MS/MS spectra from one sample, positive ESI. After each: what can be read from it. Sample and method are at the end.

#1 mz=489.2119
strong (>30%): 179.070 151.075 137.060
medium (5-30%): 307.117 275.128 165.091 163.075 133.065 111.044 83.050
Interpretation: Tentative composition C26H33O9+. RT = 4.6 min.
Assigned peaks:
- 307.117 C16H19O6+
- 275.128 C16H19O4+
- 179.070 C10H11O3+
- 165.091 C10H13O2+
- 163.075 C10H11O2+
- 151.075 C9H11O2+
- 137.060 C8H9O2+
- 133.065 C9H9O+
- 111.044 C6H7O2+
- 83.050 C5H7O+

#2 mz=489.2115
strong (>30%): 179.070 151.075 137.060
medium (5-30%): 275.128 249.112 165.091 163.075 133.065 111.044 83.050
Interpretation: Tentative composition C26H33O9+. RT = 4.6 min.
Assigned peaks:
- 275.128 C16H19O4+
- 249.112 C14H17O4+
- 179.070 C10H11O3+
- 165.091 C10H13O2+
- 163.075 C10H11O2+
- 151.075 C9H11O2+
- 137.060 C8H9O2+
- 133.065 C9H9O+
- 111.044 C6H7O2+
- 83.050 C5H7O+

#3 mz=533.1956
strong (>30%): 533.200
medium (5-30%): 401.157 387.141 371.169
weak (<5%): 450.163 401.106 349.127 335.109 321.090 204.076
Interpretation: [M+Na]+ of C25H34O11; a weak lead is COc1cc(CCCO)ccc1OC(CO)C(O)c1ccc(OC2OCC(O)C(O)C2O)c(OC)c1 or something close to it. Likely class: Lignan glycosides. RT = 4.0 min.
Assigned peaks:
- 533.200 C25H34NaO11+ (precursor)
- 401.157 C20H26NaO7+
- 387.141 C19H24NaO7+
Ranked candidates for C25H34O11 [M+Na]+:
- COc1cc(CCCO)ccc1OC(CO)C(O)c1ccc(OC2OCC(O)C(O)C2O)c(OC)c1 37%
- something else 63%

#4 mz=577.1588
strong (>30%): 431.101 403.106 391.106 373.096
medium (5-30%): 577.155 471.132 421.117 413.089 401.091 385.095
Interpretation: Tentative composition C27H29O14+. A better scan would help confirm this. RT = 4.2 min

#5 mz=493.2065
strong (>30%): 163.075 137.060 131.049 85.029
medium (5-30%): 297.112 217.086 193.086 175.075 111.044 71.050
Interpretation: Ion C25H33O10+, likely [M+H]+ of C25H32O10; structure open. RT = 4.5 min.
Assigned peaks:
- 297.112 C18H17O4+
- 217.086 C13H13O3+
- 193.086 C11H13O3+
- 175.075 C11H11O2+
- 163.075 C10H11O2+
- 137.060 C8H9O2+
- 131.049 C9H7O+
- 111.044 C6H7O2+
- 85.029 C4H5O2+
- 71.050 C4H7O+

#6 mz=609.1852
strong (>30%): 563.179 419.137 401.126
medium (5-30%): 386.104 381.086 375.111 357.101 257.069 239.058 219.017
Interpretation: Neutral losses: CH2O2 to 563.179. Ranked ion formulas (unconfirmed): C34H29N2O9+, score 0.16. RT = 4.4 min

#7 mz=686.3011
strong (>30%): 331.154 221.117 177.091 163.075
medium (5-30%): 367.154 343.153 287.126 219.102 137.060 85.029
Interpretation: [M+NH4]+ of C32H44O15; a weak lead is COc1cc(C2Oc3c(OC)cc(CCCOC4OC(CO)C(O)C(O)C4O)cc3C2COC2OC(C)C(O)C(O)C2O)ccc1O or something close to it. Likely class: 2-arylbenzofuran flavonoids. RT = 4.4 min.
Assigned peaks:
- 367.154 C22H23O5+
- 343.153 C20H23O5+
- 331.154 C19H23O5+
- 221.117 C13H17O3+
- 219.102 C13H15O3+
- 177.091 C11H13O2+
- 163.075 C10H11O2+
- 137.060 C8H9O2+
- 85.029 C4H5O2+
Ranked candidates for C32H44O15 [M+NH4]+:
- COc1cc(C2Oc3c(OC)cc(CCCO)cc3C2COC2OC(COC3OC(C)C(O)C(O)C3O)C(O)C(O)C2O)ccc1O 18%
- COc1cc(C2Oc3c(OC)cc(CCCOC4OC(CO)C(O)C(O)C4O)cc3C2COC2OC(C)C(O)C(O)C2O)ccc1O 14%
- COc1cc(C2Oc3c(OC)cc(CCCO)cc3C2COC2OC(CO)C(O)C(O)C2O)ccc1OC1OC(C)C(O)C(O)C1O (in silico) 6%
- something else 62%

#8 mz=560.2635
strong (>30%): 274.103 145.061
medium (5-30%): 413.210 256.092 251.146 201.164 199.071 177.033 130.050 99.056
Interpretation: Fragments with one fitting formula: 145.061 C5H9N2O3+, 130.050 C5H8NO3+, 99.056 C4H7N2O+. RT = 4.4 min

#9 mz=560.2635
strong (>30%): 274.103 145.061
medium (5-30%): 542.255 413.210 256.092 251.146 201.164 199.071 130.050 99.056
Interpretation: Neutral losses: H2O to 542.255. Fragments with one fitting formula: 145.061 C5H9N2O3+, 130.050 C5H8NO3+, 99.056 C4H7N2O+. RT = 4.4 min

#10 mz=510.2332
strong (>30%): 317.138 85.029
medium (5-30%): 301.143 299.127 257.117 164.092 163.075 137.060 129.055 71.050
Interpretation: Likely Massonianoside B, COc1cc(C2Oc3c(O)cc(CCCO)cc3C2CO)ccc1OC1OC(C)C(O)C(O)C1O or a close isomer (C25H32O10, [M+NH4]+). RT = 4.3 min.
Assigned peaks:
- 317.138 C18H21O5+
- 301.143 C18H21O4+
- 299.127 C18H19O4+
- 257.117 C16H17O3+
- 164.092 C6H14NO4+
- 163.075 C10H11O2+
- 137.060 C8H9O2+
- 129.055 C6H9O3+
- 85.029 C4H5O2+
- 71.050 C4H7O+
Ranked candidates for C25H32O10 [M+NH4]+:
- Massonianoside B, COc1cc(C2Oc3c(O)cc(CCCO)cc3C2CO)ccc1OC1OC(C)C(O)C(O)C1O 42%
- COc1cc(C2Oc3c(O)cc(CCCO)cc3C2COC2OC(C)C(O)C(O)C2O)ccc1O 6%
- something else 52%

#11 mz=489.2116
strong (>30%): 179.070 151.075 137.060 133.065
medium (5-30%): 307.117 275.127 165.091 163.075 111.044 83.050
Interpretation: Tentative composition C26H33O9+. RT = 4.6 min.
Assigned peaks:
- 307.117 C16H19O6+
- 275.127 C16H19O4+
- 179.070 C10H11O3+
- 165.091 C10H13O2+
- 163.075 C10H11O2+
- 151.075 C9H11O2+
- 137.060 C8H9O2+
- 133.065 C9H9O+
- 111.044 C6H7O2+
- 83.050 C5H7O+

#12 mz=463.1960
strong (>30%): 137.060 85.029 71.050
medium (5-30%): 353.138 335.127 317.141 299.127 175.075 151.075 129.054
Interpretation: Tentative composition C24H31O9+. RT = 4.2 min.
Assigned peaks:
- 353.138 C21H21O5+
- 335.127 C21H19O4+
- 299.127 C18H19O4+
- 175.075 C11H11O2+
- 151.075 C9H11O2+
- 137.060 C8H9O2+
- 129.054 C6H9O3+
- 85.029 C4H5O2+
- 71.050 C4H7O+

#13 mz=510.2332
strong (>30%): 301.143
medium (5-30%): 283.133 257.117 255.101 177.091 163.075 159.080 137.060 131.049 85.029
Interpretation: [M+NH4]+ of C25H32O10; a weak lead is COc1cc(C2Oc3c(OC)cc(CCCO)cc3C2COC2OC(CO)C(O)C2O)ccc1O or something close to it. Likely class: 2-arylbenzofuran flavonoids. RT = 4.5 min.
Assigned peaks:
- 301.143 C18H21O4+
- 283.133 C18H19O3+
- 257.117 C16H17O3+
- 255.101 C16H15O3+
- 177.091 C11H13O2+
- 163.075 C10H11O2+
- 159.080 C11H11O+
- 137.060 C8H9O2+
- 131.049 C9H7O+
- 85.029 C4H5O2+

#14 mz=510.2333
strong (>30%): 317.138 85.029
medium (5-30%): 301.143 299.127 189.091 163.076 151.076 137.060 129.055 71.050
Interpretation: Likely Massonianoside B, COc1cc(C2Oc3c(O)cc(CCCO)cc3C2CO)ccc1OC1OC(C)C(O)C(O)C1O or a close isomer (C25H32O10, [M+NH4]+). RT = 4.1 min.
Assigned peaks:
- 317.138 C18H21O5+
- 301.143 C18H21O4+
- 299.127 C18H19O4+
- 189.091 C12H13O2+
- 163.076 C10H11O2+
- 151.076 C9H11O2+
- 137.060 C8H9O2+
- 129.055 C6H9O3+
- 85.029 C4H5O2+
- 71.050 C4H7O+
Ranked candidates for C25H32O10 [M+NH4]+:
- Massonianoside B, COc1cc(C2Oc3c(O)cc(CCCO)cc3C2CO)ccc1OC1OC(C)C(O)C(O)C1O 42%
- COc1cc(C2Oc3c(O)cc(CCCO)cc3C2COC2OC(C)C(O)C(O)C2O)ccc1O 6%
- something else 52%

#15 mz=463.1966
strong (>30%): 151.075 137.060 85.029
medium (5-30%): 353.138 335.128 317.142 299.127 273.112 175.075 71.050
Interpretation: Tentative composition C24H31O9+. RT = 4.0 min.
Assigned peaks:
- 353.138 C21H21O5+
- 335.128 C21H19O4+
- 299.127 C18H19O4+
- 273.112 C16H17O4+
- 175.075 C11H11O2+
- 151.075 C9H11O2+
- 137.060 C8H9O2+
- 85.029 C4H5O2+
- 71.050 C4H7O+

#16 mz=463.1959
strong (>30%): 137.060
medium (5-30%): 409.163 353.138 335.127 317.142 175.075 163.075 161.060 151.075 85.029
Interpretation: Tentative composition C24H31O9+. RT = 4.5 min.
Assigned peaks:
- 409.163 C24H25O6+ (3 H2O lost)
- 353.138 C21H21O5+
- 335.127 C21H19O4+
- 175.075 C11H11O2+
- 163.075 C10H11O2+
- 161.060 C10H9O2+
- 151.075 C9H11O2+
- 137.060 C8H9O2+
- 85.029 C4H5O2+

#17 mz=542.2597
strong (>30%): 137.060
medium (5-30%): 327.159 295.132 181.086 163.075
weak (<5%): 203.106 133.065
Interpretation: [M+NH4]+ of C26H36O11; a weak lead is Secoisolariciresinol monoglucoside, COc1cc(CC(CO)C(COC2OC(CO)C(O)C(O)C2O)Cc2ccc(O)c(OC)c2)ccc1O or something close to it. Likely class: Lignan glycosides. RT = 4.5 min.
Assigned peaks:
- 295.132 C19H19O3+
- 181.086 C10H13O3+
- 163.075 C10H11O2+
- 137.060 C8H9O2+
- 133.065 C9H9O+
Ranked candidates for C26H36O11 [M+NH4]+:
- Secoisolariciresinol monoglucoside, COc1cc(CC(CO)C(COC2OC(CO)C(O)C(O)C2O)Cc2ccc(O)c(OC)c2)ccc1O 52%
- COc1cc(CC(CO)C(CO)Cc2ccc(OC3OC(CO)C(O)C(O)C3O)c(OC)c2)ccc1O 10%
- something else 38%

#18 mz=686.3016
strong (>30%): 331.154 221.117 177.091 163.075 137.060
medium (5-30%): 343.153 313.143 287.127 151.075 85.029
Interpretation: [M+NH4]+ of C32H44O15; a weak lead is COc1cc(C2Oc3c(OC)cc(CCCOC4OC(CO)C(O)C(O)C4O)cc3C2COC2OC(C)C(O)C(O)C2O)ccc1O or something close to it. Likely class: 2-arylbenzofuran flavonoids. RT = 4.6 min.
Assigned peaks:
- 343.153 C20H23O5+
- 331.154 C19H23O5+
- 313.143 C19H21O4+
- 287.127 C17H19O4+
- 221.117 C13H17O3+
- 177.091 C11H13O2+
- 163.075 C10H11O2+
- 151.075 C9H11O2+
- 137.060 C8H9O2+
- 85.029 C4H5O2+
Ranked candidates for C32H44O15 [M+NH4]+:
- COc1cc(C2Oc3c(OC)cc(CCCO)cc3C2COC2OC(COC3OC(C)C(O)C(O)C3O)C(O)C(O)C2O)ccc1O 18%
- COc1cc(C2Oc3c(OC)cc(CCCOC4OC(CO)C(O)C(O)C4O)cc3C2COC2OC(C)C(O)C(O)C2O)ccc1O 14%
- COc1cc(C2Oc3c(OC)cc(CCCO)cc3C2COC2OC(CO)C(O)C(O)C2O)ccc1OC1OC(C)C(O)C(O)C1O (in silico) 6%
- something else 62%

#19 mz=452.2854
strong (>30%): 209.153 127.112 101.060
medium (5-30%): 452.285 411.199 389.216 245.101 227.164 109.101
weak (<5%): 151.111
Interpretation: Tentative composition C21H42NO9+. Another ion of the same compound would help confirm this. RT = 4.1 min.
Assigned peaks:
- 452.285 C21H42NO9+ (precursor)
- 389.216 C19H33O8+ (C2H9NO lost)
- 245.101 C11H17O6+
- 227.164 C13H23O3+
- 209.153 C13H21O2+
- 151.111 C10H15O+
- 127.112 C8H15O+
- 109.101 C8H13+
- 101.060 C5H9O2+

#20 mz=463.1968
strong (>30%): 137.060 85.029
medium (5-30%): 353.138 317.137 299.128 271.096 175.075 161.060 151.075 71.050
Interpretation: Tentative composition C24H31O9+. RT = 4.1 min.
Assigned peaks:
- 353.138 C21H21O5+
- 299.128 C18H19O4+
- 271.096 C16H15O4+
- 175.075 C11H11O2+
- 161.060 C10H9O2+
- 151.075 C9H11O2+
- 137.060 C8H9O2+
- 85.029 C4H5O2+
- 71.050 C4H7O+

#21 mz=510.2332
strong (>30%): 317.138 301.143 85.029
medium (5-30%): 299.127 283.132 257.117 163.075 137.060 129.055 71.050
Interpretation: Likely Massonianoside B, COc1cc(C2Oc3c(O)cc(CCCO)cc3C2CO)ccc1OC1OC(C)C(O)C(O)C1O or a close isomer (C25H32O10, [M+NH4]+). RT = 4.3 min.
Assigned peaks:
- 317.138 C18H21O5+
- 301.143 C18H21O4+
- 299.127 C18H19O4+
- 283.132 C18H19O3+
- 257.117 C16H17O3+
- 163.075 C10H11O2+
- 137.060 C8H9O2+
- 129.055 C6H9O3+
- 85.029 C4H5O2+
- 71.050 C4H7O+
Ranked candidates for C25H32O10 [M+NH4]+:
- Massonianoside B, COc1cc(C2Oc3c(O)cc(CCCO)cc3C2CO)ccc1OC1OC(C)C(O)C(O)C1O 42%
- COc1cc(C2Oc3c(O)cc(CCCO)cc3C2COC2OC(C)C(O)C(O)C2O)ccc1O 6%
- something else 52%

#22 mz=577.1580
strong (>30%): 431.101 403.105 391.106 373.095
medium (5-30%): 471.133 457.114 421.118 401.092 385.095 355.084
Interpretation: Tentative composition C27H29O14+. A better scan would help confirm this. RT = 4.0 min

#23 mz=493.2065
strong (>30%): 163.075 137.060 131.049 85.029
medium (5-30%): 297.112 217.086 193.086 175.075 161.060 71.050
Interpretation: Ion C25H33O10+, likely [M+H]+ of C25H32O10; structure open. RT = 4.5 min.
Assigned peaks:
- 297.112 C18H17O4+
- 217.086 C13H13O3+
- 193.086 C11H13O3+
- 175.075 C11H11O2+
- 163.075 C10H11O2+
- 161.060 C10H9O2+
- 137.060 C8H9O2+
- 131.049 C9H7O+
- 85.029 C4H5O2+
- 71.050 C4H7O+

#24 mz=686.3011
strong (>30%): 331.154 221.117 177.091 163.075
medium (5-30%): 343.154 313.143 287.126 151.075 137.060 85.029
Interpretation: [M+NH4]+ of C32H44O15; a weak lead is COc1cc(C2Oc3c(OC)cc(CCCOC4OC(CO)C(O)C(O)C4O)cc3C2COC2OC(C)C(O)C(O)C2O)ccc1O or something close to it. Likely class: 2-arylbenzofuran flavonoids. RT = 4.4 min.
Assigned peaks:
- 343.154 C20H23O5+
- 331.154 C19H23O5+
- 313.143 C19H21O4+
- 221.117 C13H17O3+
- 177.091 C11H13O2+
- 163.075 C10H11O2+
- 151.075 C9H11O2+
- 137.060 C8H9O2+
- 85.029 C4H5O2+
Ranked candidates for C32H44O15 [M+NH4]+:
- COc1cc(C2Oc3c(OC)cc(CCCO)cc3C2COC2OC(COC3OC(C)C(O)C(O)C3O)C(O)C(O)C2O)ccc1O 18%
- COc1cc(C2Oc3c(OC)cc(CCCOC4OC(CO)C(O)C(O)C4O)cc3C2COC2OC(C)C(O)C(O)C2O)ccc1O 14%
- COc1cc(C2Oc3c(OC)cc(CCCO)cc3C2COC2OC(CO)C(O)C(O)C2O)ccc1OC1OC(C)C(O)C(O)C1O (in silico) 6%
- something else 62%

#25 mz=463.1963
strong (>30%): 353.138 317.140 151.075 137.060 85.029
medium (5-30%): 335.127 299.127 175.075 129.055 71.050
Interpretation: Tentative composition C24H31O9+. RT = 4.2 min.
Assigned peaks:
- 353.138 C21H21O5+
- 335.127 C21H19O4+
- 317.140 C18H21O5+
- 299.127 C18H19O4+
- 175.075 C11H11O2+
- 151.075 C9H11O2+
- 137.060 C8H9O2+
- 129.055 C6H9O3+
- 85.029 C4H5O2+
- 71.050 C4H7O+

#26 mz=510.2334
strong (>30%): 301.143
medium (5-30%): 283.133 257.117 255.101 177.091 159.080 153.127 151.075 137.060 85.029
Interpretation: [M+NH4]+ of C25H32O10; a weak lead is COc1cc(C2Oc3c(OC)cc(CCCO)cc3C2COC2OC(CO)C(O)C2O)ccc1O or something close to it. Likely class: 2-arylbenzofuran flavonoids. RT = 4.5 min.
Assigned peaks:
- 301.143 C18H21O4+
- 283.133 C18H19O3+
- 257.117 C16H17O3+
- 255.101 C16H15O3+
- 177.091 C11H13O2+
- 159.080 C11H11O+
- 153.127 C10H17O+
- 151.075 C9H11O2+
- 137.060 C8H9O2+
- 85.029 C4H5O2+

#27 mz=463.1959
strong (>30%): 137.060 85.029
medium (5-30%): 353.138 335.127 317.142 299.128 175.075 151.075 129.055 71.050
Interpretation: Tentative composition C24H31O9+. RT = 4.2 min.
Assigned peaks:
- 353.138 C21H21O5+
- 335.127 C21H19O4+
- 299.128 C18H19O4+
- 175.075 C11H11O2+
- 151.075 C9H11O2+
- 137.060 C8H9O2+
- 129.055 C6H9O3+
- 85.029 C4H5O2+
- 71.050 C4H7O+

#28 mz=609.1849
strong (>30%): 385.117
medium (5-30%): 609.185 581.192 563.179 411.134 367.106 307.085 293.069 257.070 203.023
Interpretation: Tentative composition C28H33O15+. A better scan would help confirm this. RT = 4.6 min

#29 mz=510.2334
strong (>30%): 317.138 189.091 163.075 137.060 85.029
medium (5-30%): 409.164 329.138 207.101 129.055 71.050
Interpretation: [M+NH4]+ of C25H32O10; a weak lead is Massonianoside B, COc1cc(C2Oc3c(O)cc(CCCO)cc3C2CO)ccc1OC1OC(C)C(O)C(O)C1O or something close to it. RT = 4.5 min.
Assigned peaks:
- 409.164 C24H25O6+
- 329.138 C19H21O5+
- 317.138 C18H21O5+
- 207.101 C12H15O3+
- 189.091 C12H13O2+
- 163.075 C10H11O2+
- 137.060 C8H9O2+
- 129.055 C6H9O3+
- 85.029 C4H5O2+
- 71.050 C4H7O+
Ranked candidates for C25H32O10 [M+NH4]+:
- Massonianoside B, COc1cc(C2Oc3c(O)cc(CCCO)cc3C2CO)ccc1OC1OC(C)C(O)C(O)C1O 52%
- COc1cc(C2Oc3cc(CCCO)ccc3OC2COC2OC(C)C(O)C(O)C2O)ccc1O 5%
- COc1cc(C2Oc3c(O)cc(CCCO)cc3C2COC2OC(C)C(O)C(O)C2O)ccc1O 4%
- something else 39%

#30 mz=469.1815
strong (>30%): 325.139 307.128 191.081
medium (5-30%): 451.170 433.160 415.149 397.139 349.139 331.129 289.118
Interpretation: Tentative composition C21H29N2O10+. RT = 4.4 min.
Assigned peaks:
- 451.170 C21H27N2O9+ (H2O lost)
- 433.160 C21H25N2O8+ (2 H2O lost)
- 415.149 C21H23N2O7+ (3 H2O lost)
- 397.139 C21H21N2O6+ (H8O4 lost)
- 349.139 C17H21N2O6+
- 331.129 C17H19N2O5+
- 325.139 C15H21N2O6+
- 307.128 C15H19N2O5+
- 289.118 C15H17N2O4+
- 191.081 C10H11N2O2+

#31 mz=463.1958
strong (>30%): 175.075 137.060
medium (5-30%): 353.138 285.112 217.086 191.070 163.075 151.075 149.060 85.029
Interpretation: Tentative composition C24H31O9+. RT = 4.5 min.
Assigned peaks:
- 353.138 C21H21O5+
- 285.112 C17H17O4+
- 217.086 C13H13O3+
- 191.070 C11H11O3+
- 175.075 C11H11O2+
- 163.075 C10H11O2+
- 151.075 C9H11O2+
- 149.060 C9H9O2+
- 137.060 C8H9O2+
- 85.029 C4H5O2+

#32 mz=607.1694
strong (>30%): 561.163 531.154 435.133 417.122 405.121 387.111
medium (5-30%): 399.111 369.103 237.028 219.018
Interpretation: Tentative composition C28H31O15+. A better scan would help confirm this. RT = 4.4 min

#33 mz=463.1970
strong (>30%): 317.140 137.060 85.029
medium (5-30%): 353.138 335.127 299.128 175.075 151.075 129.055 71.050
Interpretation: Tentative composition C24H31O9+. RT = 4.2 min.
Assigned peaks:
- 353.138 C21H21O5+
- 335.127 C21H19O4+
- 317.140 C18H21O5+
- 299.128 C18H19O4+
- 175.075 C11H11O2+
- 151.075 C9H11O2+
- 137.060 C8H9O2+
- 129.055 C6H9O3+
- 85.029 C4H5O2+
- 71.050 C4H7O+

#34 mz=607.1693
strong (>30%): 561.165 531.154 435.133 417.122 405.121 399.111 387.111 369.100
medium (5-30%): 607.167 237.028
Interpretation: Tentative composition C28H31O15+. A better scan would help confirm this. RT = 4.4 min

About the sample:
Source: Pinus strobus
Acquired on: Orbitrap Fusion
Material: leaf
Setting: botanical garden, adult live plants
Title: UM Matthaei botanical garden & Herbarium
